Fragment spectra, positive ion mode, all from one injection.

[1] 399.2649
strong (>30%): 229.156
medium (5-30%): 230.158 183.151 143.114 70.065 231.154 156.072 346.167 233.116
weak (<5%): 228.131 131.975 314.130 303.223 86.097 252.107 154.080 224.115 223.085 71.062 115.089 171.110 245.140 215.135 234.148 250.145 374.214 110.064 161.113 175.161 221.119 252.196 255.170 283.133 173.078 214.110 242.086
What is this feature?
Likely formula C19H34N4O5 ([M+H]+, ion C19H35N4O5+). A better scan would help confirm this. Eluted at 2.4 min.
Structure candidates for C19H34N4O5 [M+H]+, most likely first: CCC(C)C(NC(=O)C1CCCN1C(=O)C(NC(=O)C(C)N)C(C)C)C(=O)O, p=0.17; none of these, p=0.83

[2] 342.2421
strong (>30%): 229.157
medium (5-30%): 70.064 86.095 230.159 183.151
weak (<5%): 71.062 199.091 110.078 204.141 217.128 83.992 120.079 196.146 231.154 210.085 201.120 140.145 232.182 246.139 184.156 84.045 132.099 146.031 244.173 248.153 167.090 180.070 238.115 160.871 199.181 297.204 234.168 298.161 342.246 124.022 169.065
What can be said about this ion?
Assigned ions: 86.095 C5H12N+, 70.064 C4H8N+. [M+H]+ of C17H31N3O4; a weak lead is diprotin A, CCC(C)C(N)C(=O)N1CCCC1C(=O)NC(C(=O)O)C(C)CC or something close to it. Class: Carboxylic acids and derivatives. Eluted at 2.4 min.
Structure candidates for C17H31N3O4 [M+H]+, most likely first: diprotin A, CCC(C)C(N)C(=O)N1CCCC1C(=O)NC(C(=O)O)C(C)CC, p=0.22; none of these, p=0.78

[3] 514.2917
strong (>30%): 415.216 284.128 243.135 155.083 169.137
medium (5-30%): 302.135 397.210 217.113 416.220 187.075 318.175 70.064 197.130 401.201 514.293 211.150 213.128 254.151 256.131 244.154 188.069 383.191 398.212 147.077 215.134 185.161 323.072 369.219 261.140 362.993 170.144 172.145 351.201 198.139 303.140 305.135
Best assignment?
Likely formula C23H39N5O8 ([M+H]+, ion C23H40N5O8+). A better scan would help confirm this. Eluted at 2.3 min.

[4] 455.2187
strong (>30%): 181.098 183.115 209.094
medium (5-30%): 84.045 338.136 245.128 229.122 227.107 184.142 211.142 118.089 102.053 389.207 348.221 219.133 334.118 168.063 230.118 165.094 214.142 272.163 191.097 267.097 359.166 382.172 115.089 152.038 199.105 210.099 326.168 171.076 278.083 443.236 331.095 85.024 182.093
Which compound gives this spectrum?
Likely formula C20H30N4O8 ([M+H]+, ion C20H31N4O8+). A better scan would help confirm this. Eluted at 2.2 min.
Structure candidates for C20H30N4O8 [M+H]+, most likely first: CC(C)C(NC(=O)C1CCCN1C(=O)C(CCC(=O)O)NC(=O)C1CCC(=O)N1)C(=O)O (in silico), p=0.18; none of these, p=0.82

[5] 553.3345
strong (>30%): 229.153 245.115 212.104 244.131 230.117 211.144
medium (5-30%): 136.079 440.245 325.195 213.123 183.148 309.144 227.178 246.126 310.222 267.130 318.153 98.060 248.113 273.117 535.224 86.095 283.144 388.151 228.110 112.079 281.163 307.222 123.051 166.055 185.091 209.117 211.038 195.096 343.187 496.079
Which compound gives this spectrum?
Likely formula C26H44N6O7 ([M+H]+, ion C26H45N6O7+). A better scan would help confirm this. Eluted at 2.4 min.
Structure candidates for C26H44N6O7 [M+H]+, most likely first: CC(C)CC(N)C(=O)N1CCCC1C(=O)NC(C(=O)N1CCCC1C(=O)NC(CCC(N)=O)C(=O)O)C(C)C, p=0.30; CCC(C)C(N)C(=O)N1CCCC1C(=O)NC(C(=O)N1CCCC1C(=O)NC(CCC(N)=O)C(=O)O)C(C)C (in silico), p=0.06; none of these, p=0.64

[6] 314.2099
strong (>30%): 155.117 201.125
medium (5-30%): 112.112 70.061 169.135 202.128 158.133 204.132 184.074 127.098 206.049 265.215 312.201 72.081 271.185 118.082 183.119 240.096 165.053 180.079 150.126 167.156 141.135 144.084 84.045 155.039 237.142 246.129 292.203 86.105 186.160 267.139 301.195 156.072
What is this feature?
Best ion formula, uncertain: C15H28N3O4+. A better scan would help confirm this. Eluted at 2.4 min.

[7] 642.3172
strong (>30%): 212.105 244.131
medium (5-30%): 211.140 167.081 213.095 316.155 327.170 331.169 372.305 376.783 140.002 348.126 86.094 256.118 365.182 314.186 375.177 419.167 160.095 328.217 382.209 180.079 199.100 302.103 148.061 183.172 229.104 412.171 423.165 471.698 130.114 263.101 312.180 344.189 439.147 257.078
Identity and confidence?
Likely formula C27H43N7O11 ([M+H]+, ion C27H44N7O11+). A better scan would help confirm this. Eluted at 2.3 min.

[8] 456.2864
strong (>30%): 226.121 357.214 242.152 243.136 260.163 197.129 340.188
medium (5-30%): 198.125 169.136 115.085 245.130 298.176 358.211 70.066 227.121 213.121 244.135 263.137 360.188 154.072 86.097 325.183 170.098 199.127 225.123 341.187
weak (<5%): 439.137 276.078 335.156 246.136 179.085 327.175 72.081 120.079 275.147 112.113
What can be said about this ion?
Likely formula C21H37N5O6 ([M+H]+, ion C21H38N5O6+). A better scan would help confirm this. Eluted at 2.4 min.
Structure candidates for C21H37N5O6 [M+H]+, most likely first: CC(C)CC(NC(=O)C(CCC(N)=O)NC(=O)C1CCCN1C(=O)C(N)C(C)C)C(=O)O (in silico), p=0.12; CCC(C)C(NC(=O)C(CCC(N)=O)NC(=O)C1CCCN1C(=O)C(N)C(C)C)C(=O)O (in silico), p=0.04; none of these, p=0.84

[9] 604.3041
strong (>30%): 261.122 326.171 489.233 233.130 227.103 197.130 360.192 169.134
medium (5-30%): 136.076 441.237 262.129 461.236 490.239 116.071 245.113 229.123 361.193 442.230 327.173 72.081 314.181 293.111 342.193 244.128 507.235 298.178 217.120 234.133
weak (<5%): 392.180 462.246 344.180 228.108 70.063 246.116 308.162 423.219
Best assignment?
Assigned ions: 489.233 C24H33N4O7+, 326.171 C15H24N3O5+, 261.122 C14H17N2O3+, 227.103 C10H15N2O4+. Likely beta-casochemotide-1, CC(C)C(NC(=O)C1CCCN1C(=O)C(N)Cc1ccc(O)cc1)C(=O)NC(CCC(=O)O)C(=O)N1CCCC1C(=O)O or a close isomer (C29H41N5O9, [M+H]+). Class: Polypeptides. Eluted at 2.3 min.
Structure candidates for C29H41N5O9 [M+H]+, most likely first: beta-casochemotide-1, CC(C)C(NC(=O)C1CCCN1C(=O)C(N)Cc1ccc(O)cc1)C(=O)NC(CCC(=O)O)C(=O)N1CCCC1C(=O)O, p=0.73; none of these, p=0.27

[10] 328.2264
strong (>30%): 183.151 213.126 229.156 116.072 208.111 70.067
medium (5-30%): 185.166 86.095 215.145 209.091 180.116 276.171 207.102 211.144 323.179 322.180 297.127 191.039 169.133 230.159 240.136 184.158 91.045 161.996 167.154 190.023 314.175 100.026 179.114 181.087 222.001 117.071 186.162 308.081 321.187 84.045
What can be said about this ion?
Likely formula C16H29N3O4 ([M+H]+, ion C16H30N3O4+). A better scan would help confirm this. Eluted at 2.2 min.
Structure candidates for C16H29N3O4 [M+H]+, most likely first: Ile-Pro-Val, CCC(C)C(N)C(=O)N1CCCC1C(=O)NC(C(=O)O)C(C)C, p=0.17; CCC(C)C(NC(=O)C1CCCN1C(=O)C(N)C(C)C)C(=O)O, p=0.06; Leu-Pro-Val, CC(C)CC(N)C(=O)N1CCCC1C(=O)NC(C(=O)O)C(C)C, p=0.06; Diprotin B, CC(C)CC(NC(=O)C1CCCN1C(=O)C(N)C(C)C)C(=O)O, p=0.05; none of these, p=0.66

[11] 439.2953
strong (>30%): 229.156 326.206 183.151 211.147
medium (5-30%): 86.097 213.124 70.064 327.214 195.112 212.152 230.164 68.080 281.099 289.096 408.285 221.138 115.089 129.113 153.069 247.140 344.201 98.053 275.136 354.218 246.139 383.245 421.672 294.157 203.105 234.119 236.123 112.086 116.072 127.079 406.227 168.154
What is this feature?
Likely formula C22H38N4O5 ([M+H]+, ion C22H39N4O5+). A better scan would help confirm this. Eluted at 2.4 min.

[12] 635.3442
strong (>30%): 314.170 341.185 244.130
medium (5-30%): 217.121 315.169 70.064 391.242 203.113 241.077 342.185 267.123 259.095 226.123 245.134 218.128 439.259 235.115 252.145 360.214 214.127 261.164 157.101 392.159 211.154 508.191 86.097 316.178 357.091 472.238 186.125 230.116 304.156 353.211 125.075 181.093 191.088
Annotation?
Best ion formula, uncertain: C30H47N6O9+. A better scan would help confirm this. Eluted at 2.4 min.

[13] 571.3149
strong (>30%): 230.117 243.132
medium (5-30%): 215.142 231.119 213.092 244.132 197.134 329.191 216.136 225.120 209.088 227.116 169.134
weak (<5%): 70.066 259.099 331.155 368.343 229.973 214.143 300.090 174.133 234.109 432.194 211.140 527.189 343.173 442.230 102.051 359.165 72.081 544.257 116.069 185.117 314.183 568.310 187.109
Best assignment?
Likely formula C25H42N6O9 ([M+H]+, ion C25H43N6O9+). A better scan would help confirm this. Eluted at 2.2 min.
Structure candidates for C25H42N6O9 [M+H]+, most likely first: CCC(C)C(NC(=O)C(N)CCC(=O)O)C(=O)NC(C(=O)N1CCCC1C(=O)NC(CC(N)=O)C(=O)O)C(C)C, p=0.40; none of these, p=0.60

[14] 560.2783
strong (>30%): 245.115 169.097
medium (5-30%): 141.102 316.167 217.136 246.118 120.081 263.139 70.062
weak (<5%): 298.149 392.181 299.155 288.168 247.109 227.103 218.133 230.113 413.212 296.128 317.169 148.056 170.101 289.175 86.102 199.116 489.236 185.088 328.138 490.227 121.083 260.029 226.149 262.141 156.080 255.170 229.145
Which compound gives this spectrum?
Peaks explained: 169.097 C8H13N2O2+, 141.102 C7H13N2O+. Likely CC(N)C(=O)N1CCCC1C(=O)NC(Cc1ccccc1)C(=O)N1CCCC1C(=O)NC(CCC(=O)O)C(=O)O or a close isomer (C27H37N5O8, [M+H]+). Class: Polypeptides. Eluted at 2.4 min.
Structure candidates for C27H37N5O8 [M+H]+, most likely first: CC(N)C(=O)N1CCCC1C(=O)NC(Cc1ccccc1)C(=O)N1CCCC1C(=O)NC(CCC(=O)O)C(=O)O, p=0.76; none of these, p=0.24

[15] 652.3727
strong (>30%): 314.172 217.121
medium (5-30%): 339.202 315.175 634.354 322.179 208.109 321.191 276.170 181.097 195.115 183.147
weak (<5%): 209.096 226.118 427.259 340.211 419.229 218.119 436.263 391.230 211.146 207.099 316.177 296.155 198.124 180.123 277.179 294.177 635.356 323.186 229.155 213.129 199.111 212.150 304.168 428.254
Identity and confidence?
Assigned ions: 634.354 C30H48N7O8+, 276.170 C15H22N3O2+, 208.109 C10H14N3O2+, 181.097 C9H13N2O2+. Likely formula C30H49N7O9 ([M+H]+, ion C30H50N7O9+). Class: Polypeptides. Eluted at 2.1 min.
Structure candidates for C30H49N7O9 [M+H]+, most likely first: CC(C)CC(NC(=O)C1CCCN1C(=O)C(N)CCC(N)=O)C(=O)N1CCCC1C(=O)N1CCCC1C(=O)NC(C(=O)O)C(C)O (in silico), p=0.13; none of these, p=0.87

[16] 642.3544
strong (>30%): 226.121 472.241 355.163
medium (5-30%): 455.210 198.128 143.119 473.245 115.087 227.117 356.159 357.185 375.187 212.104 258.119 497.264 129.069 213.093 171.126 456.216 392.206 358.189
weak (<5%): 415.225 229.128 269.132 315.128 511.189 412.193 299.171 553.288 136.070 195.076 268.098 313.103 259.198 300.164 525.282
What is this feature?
Best ion formula, uncertain: C28H48N7O10+. A better scan would help confirm this. Eluted at 2.4 min.

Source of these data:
Sample origin: Pseudomonas aeruginosa
Mass spectrometer: microTOF LC
Run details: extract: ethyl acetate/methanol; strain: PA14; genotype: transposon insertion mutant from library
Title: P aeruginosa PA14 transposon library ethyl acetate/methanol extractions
